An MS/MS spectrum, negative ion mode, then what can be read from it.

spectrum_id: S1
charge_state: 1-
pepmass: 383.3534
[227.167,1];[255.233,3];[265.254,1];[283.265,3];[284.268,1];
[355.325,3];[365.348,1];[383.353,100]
Tentative composition C24H47O3-. A better scan would help confirm this. Elutes at 596 s.
Fragment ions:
255.233 C16H31O2- (C8H16O lost)
265.254 C18H33O- (C6H14O2 lost)
283.265 C18H35O2- (C6H12O lost)
383.353 precursor
Ranked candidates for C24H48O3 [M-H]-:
5-hydroxytetracosanoic acid, CCCCCCCCCCCCCCCCCCCC(O)CCCC(=O)O, p=11%
hydroxytetracosanoate, CCCCCCCCCCCCCCCCCCCCCCC(O)C(=O)O, p=7%
6-hydroxyhexyl octadecanoate, CCCCCCCCCCCCCCCCCC(=O)OCCCCCCO, p=3%
24-hydroxytetracosanoate, O=C(O)CCCCCCCCCCCCCCCCCCCCCCCO, p=3%
none of these, p=76%

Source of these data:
Species: Asparagopsis taxiformis
MS platform: Bruker timsTOF
Sample: time: Spring; material: gametophyte thalli; sampling year: 2022; site: Shikmona
Data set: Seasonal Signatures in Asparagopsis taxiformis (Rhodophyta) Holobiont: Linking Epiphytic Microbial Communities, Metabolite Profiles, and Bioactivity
